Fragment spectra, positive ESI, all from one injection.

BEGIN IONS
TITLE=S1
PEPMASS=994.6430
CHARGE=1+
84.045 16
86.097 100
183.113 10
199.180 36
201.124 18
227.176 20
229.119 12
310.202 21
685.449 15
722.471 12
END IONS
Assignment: C50H88N7O13+; most likely C50H87N7O13 as [M+H]+. No structure assigned. Likely class: Peptidomimetics. Retention 5.5 min.
Chance of each structure for C50H87N7O13 [M+H]+: CCCCCCCCCC1CC(=O)NC(CCC(=O)O)C(=O)NC(CC(C)C)C(=O)NC(CC(C)C)C(=O)NC(C(C)C)C(=O)NC(CC(=O)O)C(=O)NC(CC(C)C)C(=O)NC(CC(C)C)C(=O)O1 0.23 | Lipopeptide NO, CC(C)CCCCCCC1CC(=O)NC(CCC(=O)O)C(=O)NC(CC(C)C)C(=O)NC(CC(C)C)C(=O)NC(C(C)C)C(=O)NC(CC(=O)O)C(=O)NC(CC(C)C)C(=O)NC(CC(C)C)C(=O)O1 0.20 | none of these 0.57
Fragment ions: 227.176 C12H23N2O2+ | 201.124 C9H17N2O3+ | 199.180 C11H23N2O+ | 183.113 C9H15N2O2+ | 86.097 C5H12N+ | 84.045 C4H6NO+

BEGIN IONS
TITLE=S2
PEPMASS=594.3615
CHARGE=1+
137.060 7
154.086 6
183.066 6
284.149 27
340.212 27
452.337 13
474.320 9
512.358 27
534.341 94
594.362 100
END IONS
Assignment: C30H53NNaO9+; most likely C30H53NO9 as [M+Na]+. No structure assigned. Retention 5.6 min.
Fragment ions: 594.362 precursor | 534.341 C28H49NNaO7+ loss of C2H4O2 | 340.212 C18H30NO5+ | 284.149 C14H22NO5+ | 183.066 C9H11O4+ | 154.086 C8H12NO2+ | 137.060 C8H9O2+

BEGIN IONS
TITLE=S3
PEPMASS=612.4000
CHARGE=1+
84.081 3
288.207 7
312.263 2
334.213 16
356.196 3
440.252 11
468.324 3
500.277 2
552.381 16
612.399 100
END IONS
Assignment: Tentative composition C33H55N3NaO6+. Retention 5.6 min.
Fragment ions: 612.399 precursor | 440.252 C23H35N3NaO4+ loss of C10H20O2 | 312.263 C15H35N3NaO2+ | 288.207 C17H26N3O+ | 84.081 C5H10N+

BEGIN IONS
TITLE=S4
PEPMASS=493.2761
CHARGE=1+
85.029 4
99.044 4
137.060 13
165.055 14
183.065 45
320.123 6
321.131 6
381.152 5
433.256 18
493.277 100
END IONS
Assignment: C25H42NaO8+; most likely C25H42O8 as [M+Na]+. No structure assigned. Retention 5.6 min.
Fragment ions: 493.277 precursor | 433.256 C23H38NaO6+ loss of C2H4O2 | 381.152 C17H26NaO8+ loss of C8H16 | 321.131 C15H22NaO6+ loss of C10H20O2 | 320.123 C15H21NaO6+• | 183.065 C9H11O4+ | 165.055 C9H9O3+ | 137.060 C8H9O2+ | 99.044 C5H7O2+ | 85.029 C4H5O2+

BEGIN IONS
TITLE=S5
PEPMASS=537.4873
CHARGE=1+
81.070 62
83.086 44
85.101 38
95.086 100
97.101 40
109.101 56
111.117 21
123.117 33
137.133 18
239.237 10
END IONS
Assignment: Candidate ion formulas, none certain: C34H65O4+ (score 0.74, explains 87%). Assuming C34H65O4+: peaks explained: 239.237 C16H31O+, 137.133 C10H17+, 123.117 C9H15+, 111.117 C8H15+, 109.101 C8H13+, 97.101 C7H13+, 95.086 C7H11+, 85.101 C6H13+, 83.086 C6H11+, 81.070 C6H9+. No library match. Retention 5.6 min.

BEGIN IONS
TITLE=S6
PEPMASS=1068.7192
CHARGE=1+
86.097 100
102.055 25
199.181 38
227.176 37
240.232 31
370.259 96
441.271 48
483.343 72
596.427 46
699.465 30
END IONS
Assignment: Tentative composition C54H98N7O14+. This ion alone may not settle the call. Retention 5.6 min.
Fragment ions: 240.232 C15H30NO+ | 227.176 C12H23N2O2+ | 199.181 C11H23N2O+ | 102.055 C4H8NO2+ | 86.097 C5H12N+

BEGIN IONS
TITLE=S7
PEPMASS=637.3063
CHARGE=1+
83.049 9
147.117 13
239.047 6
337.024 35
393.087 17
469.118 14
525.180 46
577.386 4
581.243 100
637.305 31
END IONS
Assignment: [M+H]+ of C33H50O8P2; best candidate, uncertain: CC(C)(C)c1ccc(OP2(=O)OCC3(CO2)COP(=O)(Oc2ccc(C(C)(C)C)cc2C(C)(C)C)OC3)c(C(C)(C)C)c1. Likely class: Organic phosphoric acids and derivatives. Retention 5.6 min.
Chance of each structure for C33H50O8P2 [M+H]+: CC(C)(C)c1ccc(OP2(=O)OCC3(CO2)COP(=O)(Oc2ccc(C(C)(C)C)cc2C(C)(C)C)OC3)c(C(C)(C)C)c1 0.65 | none of these 0.35
Fragment ions: 637.305 precursor | 581.243 C29H43O8P2+ loss of C4H8 | 525.180 C25H35O8P2+ loss of C8H16 | 469.118 C21H27O8P2+ loss of C12H24 | 393.087 C15H23O8P2+ | 337.024 C11H15O8P2+ | 239.047 C11H12O4P+ | 147.117 C11H15+ | 83.049 C5H7O+

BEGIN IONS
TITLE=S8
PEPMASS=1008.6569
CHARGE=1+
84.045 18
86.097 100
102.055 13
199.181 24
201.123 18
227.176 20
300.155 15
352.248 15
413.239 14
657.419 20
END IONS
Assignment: Tentatively Digyalipopeptide A, CC(C)CCCCCCCCCC1CC(=O)NC(CCC(=O)O)C(=O)NC(C(C)C)C(=O)NC(CC(=O)O)C(=O)NC(CC(C)C)C(=O)NC(C(C)C)C(=O)NC(CC(C)C)C(=O)NC(C(C)C)C(=O)O1 or a related isomer (C51H89N7O13, [M+H]+). Likely class: Peptidomimetics. Retention 5.6 min.
Fragment ions: 300.155 C13H22N3O5+ | 227.176 C12H23N2O2+ | 201.123 C9H17N2O3+ | 199.181 C11H23N2O+ | 102.055 C4H8NO2+ | 86.097 C5H12N+ | 84.045 C4H6NO+

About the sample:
Organism or sample type: Bacillus subtilis
Instrument: Q Exactive
Run details: medium: LB
Title: Bacilus subtilis fungus interaction II
